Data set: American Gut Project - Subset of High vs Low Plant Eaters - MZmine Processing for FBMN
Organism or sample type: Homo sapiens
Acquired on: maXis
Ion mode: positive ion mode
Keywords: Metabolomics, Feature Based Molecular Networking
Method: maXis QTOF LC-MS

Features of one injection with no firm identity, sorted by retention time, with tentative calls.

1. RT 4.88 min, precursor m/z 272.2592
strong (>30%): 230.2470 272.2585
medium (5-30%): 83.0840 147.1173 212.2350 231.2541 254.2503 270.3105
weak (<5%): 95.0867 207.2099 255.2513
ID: Neutral losses: C2H2O to 230.2470. Tentative formulas, best first: C16H34NO2+ (26% of fragment height).

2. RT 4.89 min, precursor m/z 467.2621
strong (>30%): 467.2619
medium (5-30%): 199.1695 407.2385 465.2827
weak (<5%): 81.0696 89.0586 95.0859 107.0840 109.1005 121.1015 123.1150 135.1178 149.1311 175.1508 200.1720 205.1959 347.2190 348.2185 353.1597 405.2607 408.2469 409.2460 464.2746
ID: Neutral losses: C2H4O2 to 407.2385. Low-mass fragments fit 149.1311 C11H17+, 109.1005 C8H13+, 89.0586 C4H9O2+.

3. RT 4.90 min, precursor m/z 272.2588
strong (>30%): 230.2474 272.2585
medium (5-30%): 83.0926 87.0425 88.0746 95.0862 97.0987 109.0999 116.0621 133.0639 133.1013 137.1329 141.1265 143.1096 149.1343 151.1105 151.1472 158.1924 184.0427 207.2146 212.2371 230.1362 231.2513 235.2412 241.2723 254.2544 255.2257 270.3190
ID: Neutral losses: C2H2O to 230.2474, C2H4O2 to 212.2371. Low-mass fragments fit 141.1265 C9H17O+, 88.0746 C4H10NO+.

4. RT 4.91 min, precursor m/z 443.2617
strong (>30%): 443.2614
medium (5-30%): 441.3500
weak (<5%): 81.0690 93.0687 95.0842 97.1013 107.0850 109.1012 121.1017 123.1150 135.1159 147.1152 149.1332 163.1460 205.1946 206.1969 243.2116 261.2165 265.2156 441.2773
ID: Low-mass fragments fit 135.1159 C10H15+, 107.0850 C8H11+, 93.0687 C7H9+, 81.0690 C6H9+.

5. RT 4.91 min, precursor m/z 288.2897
strong (>30%): 270.2777 [C17H36NO+ (loss of H2O)] 271.2842 288.2884 [C17H38NO2+ precursor]
medium (5-30%): 81.0415 81.0663 83.0844 [C6H11+] 84.0822 85.0254 88.0726 96.0904 108.0544 117.0689 162.1526 165.1501 198.2214 227.2021 227.2594 228.2335 230.1931 233.2302 235.8929 240.2677 [C16H34N+ (loss of CH4O2)] 256.2619 [C16H34NO+ (loss of CH4O)] 258.2657
weak (<5%): 177.1659 184.1705
ID: C17H38NO2+; most likely C17H37NO2 as [M+H]+. No structure assigned.

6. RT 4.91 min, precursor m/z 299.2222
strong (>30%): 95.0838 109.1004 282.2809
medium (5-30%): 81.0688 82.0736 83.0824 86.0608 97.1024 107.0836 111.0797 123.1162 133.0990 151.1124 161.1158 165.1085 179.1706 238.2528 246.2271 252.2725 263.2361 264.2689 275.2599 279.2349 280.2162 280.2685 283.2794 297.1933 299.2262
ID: Best ion formula, uncertain: C17H31O4+. A better scan would help confirm this. Some main peaks are unassigned, so the spectrum may be mixed.

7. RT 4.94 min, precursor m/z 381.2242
strong (>30%): 379.2430 381.2237 [C19H34NaO6+ precursor]
medium (5-30%): 199.1680 [C12H23O2+ (loss of C7H11NaO4)] 319.2232 [C18H32NaO3+ (loss of CH2O3)] 321.2047 [C19H29O4+ (loss of H5NaO2)]
weak (<5%): 80.0606 81.0676 89.0567 91.0546 [C7H7+] 97.0940 109.1024 111.1162 [C8H15+] 115.0810 123.1176 124.1190 147.1148 159.1200 179.1784 [C13H23+] 200.1747 203.1774 [C15H23+ (loss of C4H11NaO6)] 261.1834 [C17H25O2+ (loss of C2H9NaO4)] 299.2316 320.2262 322.2066 323.2078 325.1594 [C15H26NaO6+ (loss of C4H8)] 359.2258 362.2421
ID: Best ion formula, uncertain: C19H34NaO6+. A better scan would help confirm this.

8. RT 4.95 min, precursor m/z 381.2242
strong (>30%): 381.2245 [C19H34NaO6+ precursor]
medium (5-30%): 95.0826 319.2233 [C18H32NaO3+ (loss of CH2O3)] 321.2024 [C17H30NaO4+ (loss of C2H4O2)] 379.2439
weak (<5%): 79.0520 81.0680 87.0434 [C4H7O2+] 109.1002 [C8H13+] 119.0590 123.1147 125.0968 131.0876 137.1325 [C10H17+] 155.0697 [C8H11O3+] 157.1025 179.1797 185.0277 199.1702 261.1906 299.2089 320.2296 320.9100 322.1753 322.2067 326.1642 359.2232 379.3209
ID: Best ion formula, uncertain: C19H34NaO6+.

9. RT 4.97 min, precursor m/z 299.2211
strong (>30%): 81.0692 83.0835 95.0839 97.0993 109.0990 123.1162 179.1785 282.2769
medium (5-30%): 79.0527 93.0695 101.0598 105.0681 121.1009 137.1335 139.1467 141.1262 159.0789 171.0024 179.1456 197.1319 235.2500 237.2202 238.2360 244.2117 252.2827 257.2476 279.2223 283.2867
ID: Ion formula C17H31O4+; adduct and structure open. A better scan would help confirm this. Some main peaks are unassigned, so the spectrum may be mixed.

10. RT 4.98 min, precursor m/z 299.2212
strong (>30%): 81.0685 [C6H9+] 83.0854 [C6H11+] 95.0846 [C7H11+] 109.1006 [C8H13+ (loss of C9H18O4)] 123.1156 [C9H15+ (loss of C8H16O4)] 179.1764 282.2769
medium (5-30%): 79.0516 96.0925 97.0638 [C6H9O+] 97.0989 110.1012 111.1171 [C8H15+ (loss of C9H16O4)] 118.0840 124.1255 137.1340 152.1161 157.0982 163.1072 163.1472 [C12H19+ (loss of C5H12O4)] 175.0938 180.1753 253.2511 257.2468 263.2393 280.2643 283.2803 295.7576
ID: C17H31O4+; most likely C17H30O4 as [M+H]+. No structure assigned. A better scan would help confirm this.

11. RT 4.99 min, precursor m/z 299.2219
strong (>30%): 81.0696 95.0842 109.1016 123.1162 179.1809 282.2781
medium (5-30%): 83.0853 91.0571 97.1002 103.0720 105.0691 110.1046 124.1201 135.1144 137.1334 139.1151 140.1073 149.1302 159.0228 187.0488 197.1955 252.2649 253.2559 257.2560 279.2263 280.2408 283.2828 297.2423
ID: Best ion formula, uncertain: C17H31O4+. A better scan would help confirm this.

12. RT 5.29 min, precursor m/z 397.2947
strong (>30%): 85.0994 89.0585 93.0687 [C7H9+] 121.0640 [C8H9O+] 133.0847 165.0923 271.1528 [C14H23O5+ (loss of C9H18)] 272.1628
medium (5-30%): 77.0388 [C6H5+] 81.0693 [C6H9+] 83.0847 [C6H11+] 91.0548 95.0847 [C7H11+] 103.0541 [C8H7+] 117.0663 118.0794 119.0514 119.0864 147.0800 [C10H11O+] 147.1172 149.0941 166.0917 183.1003 [C10H15O3+] 209.1156 [C12H17O3+ (loss of C11H24O2)] 227.1219 247.2030 291.2344 395.2379
ID: Tentatively nonoxynol 4, CCCCCCCCCc1ccc(OCCOCCOCCOCCO)cc1 or a related isomer (C23H40O5, [M+H]+).
Structure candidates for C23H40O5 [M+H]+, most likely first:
CCCCCCC(C)(C)c1ccc(OCCOCCOCCOCCO)cc1 (0.25)
nonoxynol 4, CCCCCCCCCc1ccc(OCCOCCOCCOCCO)cc1 (0.19)
something else (0.56)

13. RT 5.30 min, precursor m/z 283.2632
strong (>30%): 83.0844 [C6H11+] 85.1001 [C6H13+ (loss of C12H22O2)] 95.0843 [C7H11+ (loss of C11H24O2)] 97.0641 [C6H9O+ (loss of C12H26O)] 97.0999 [C7H13+ (loss of C11H22O2)] 109.1000 [C8H13+ (loss of C10H22O2)] 121.1005 [C9H13+ (loss of C9H22O2)] 125.0954 [C8H13O+ (loss of C10H22O)] 135.1165 [C10H15+ (loss of C8H20O2)] 139.1111 [C9H15O+ (loss of C9H20O)] 149.1318 [C11H17+ (loss of C7H18O2)] 153.1270 [C10H17O+ (loss of C8H18O)] 163.1470 167.1425 [C11H19O+ (loss of C7H16O)] 177.1637 247.2416 265.2522
medium (5-30%): 81.0685 [C6H9+] 93.0685 [C7H9+ (loss of C11H26O2)] 107.0844 [C8H11+ (loss of C10H24O2)] 111.0791 [C7H11O+ (loss of C11H24O)] 111.1155 [C8H15+ (loss of C10H20O2)] 115.0757 123.1174 181.1583 [C12H21O+ (loss of C6H14O)] 191.1789 195.1740 [C13H23O+ (loss of C5H12O)] 248.2436
ID: Ion formula C18H35O2+; adduct and structure open.

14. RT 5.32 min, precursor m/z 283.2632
strong (>30%): 81.0687 [C6H9+] 83.0846 [C6H11+] 85.1005 [C6H13+ (loss of C12H22O2)] 95.0845 [C7H11+ (loss of C11H24O2)] 97.0642 [C6H9O+ (loss of C12H26O)] 97.1003 [C7H13+ (loss of C11H22O2)] 111.0797 [C7H11O+ (loss of C11H24O)] 121.1007 [C9H13+ (loss of C9H22O2)] 125.0954 [C8H13O+ (loss of C10H22O)] 135.1159 [C10H15+ (loss of C8H20O2)] 139.1111 [C9H15O+ (loss of C9H20O)] 149.1319 [C11H17+ (loss of C7H18O2)] 153.1268 [C10H17O+ (loss of C8H18O)] 163.1475 167.1425 [C11H19O+ (loss of C7H16O)] 177.1628 247.2419 265.2518 [C18H33O+ (loss of H2O)]
medium (5-30%): 93.0691 [C7H9+ (loss of C11H26O2)] 107.0853 [C8H11+ (loss of C10H24O2)] 109.1003 [C8H13+ (loss of C10H22O2)] 111.1157 [C8H15+ (loss of C10H20O2)] 115.0755 [C6H11O2+ (loss of C12H24)] 123.1167 [C9H15+ (loss of C9H20O2)] 181.1578 [C12H21O+ (loss of C6H14O)] 191.1799 195.1735 [C13H23O+ (loss of C5H12O)] 209.1901
ID: Ion formula C18H35O2+; adduct and structure open.

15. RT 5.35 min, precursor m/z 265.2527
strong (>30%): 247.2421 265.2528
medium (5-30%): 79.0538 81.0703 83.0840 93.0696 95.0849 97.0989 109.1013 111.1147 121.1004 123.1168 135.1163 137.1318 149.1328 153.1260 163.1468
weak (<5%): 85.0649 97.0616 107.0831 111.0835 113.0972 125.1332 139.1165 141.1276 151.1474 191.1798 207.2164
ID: Low-mass fragments fit 163.1468 C12H19+, 153.1260 C10H17O+, 151.1474 C11H19+, 137.1318 C10H17+, 135.1163 C10H15+, 121.1004 C9H13+, 95.0849 C7H11+, 93.0696 C7H9+, 79.0538 C6H7+.

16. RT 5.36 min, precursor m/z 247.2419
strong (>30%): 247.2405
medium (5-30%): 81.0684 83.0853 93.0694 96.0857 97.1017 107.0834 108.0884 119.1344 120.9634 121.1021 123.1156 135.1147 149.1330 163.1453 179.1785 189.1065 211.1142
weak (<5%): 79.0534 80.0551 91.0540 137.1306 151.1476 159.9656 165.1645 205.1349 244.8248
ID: Ion formula C18H31+; adduct and structure open.

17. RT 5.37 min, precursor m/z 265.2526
strong (>30%): 95.0853 [C7H11+ (loss of C11H22O)] 109.0974 247.2433 265.2523 [C18H33O+ precursor]
medium (5-30%): 79.0543 [C6H7+ (loss of C12H26O)] 81.0701 [C6H9+ (loss of C12H24O)] 83.0854 [C6H11+ (loss of C12H22O)] 91.0546 [C7H7+ (loss of C11H26O)] 93.0680 97.1001 [C7H13+ (loss of C11H20O)] 99.0802 [C6H11O+ (loss of C12H22)] 107.0865 110.1045 111.1154 [C8H15+ (loss of C10H18O)] 121.1002 [C9H13+ (loss of C9H20O)] 123.1153 [C9H15+ (loss of C9H18O)] 125.0959 [C8H13O+ (loss of C10H20)] 125.1288 135.1157 [C10H15+ (loss of C8H18O)] 138.1285 139.1080 149.1315 [C11H17+ (loss of C7H16O)] 151.1470 [C11H19+ (loss of C7H14O)] 163.1491 165.1615 177.1675 191.1734 248.2528
ID: Ion formula C18H33O+; adduct and structure open. Class: Fatty Acyls.

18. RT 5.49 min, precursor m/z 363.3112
strong (>30%): 89.0589 133.0849 195.1242
medium (5-30%): 85.1008 [C6H13+] 97.1000 [C7H13+] 99.1156 [C7H15+] 107.0649 127.1462 151.0961 [C6H15O4+] 169.1954 177.1113 196.1245 363.3105 [C20H43O5+ precursor]
weak (<5%): 113.1322 [C8H17+]
ID: Tentatively 3,6,9,12-Tetraoxatetracosan-1-ol, CCCCCCCCCCCCOCCOCCOCCOCCO or a related isomer (C20H42O5, [M+H]+). Class: Organooxygen compounds.
Structure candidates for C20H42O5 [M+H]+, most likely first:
3,6,9,12-Tetraoxatetracosan-1-ol, CCCCCCCCCCCCOCCOCCOCCOCCO (0.40)
something else (0.60)

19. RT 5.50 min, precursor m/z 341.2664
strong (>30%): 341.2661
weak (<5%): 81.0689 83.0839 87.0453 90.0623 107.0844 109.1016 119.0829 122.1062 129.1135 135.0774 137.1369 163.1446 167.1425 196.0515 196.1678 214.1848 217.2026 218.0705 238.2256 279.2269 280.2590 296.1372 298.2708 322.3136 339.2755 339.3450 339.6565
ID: Low-mass fragments fit 167.1425 C11H19O+, 107.0844 C8H11+, 81.0689 C6H9+.
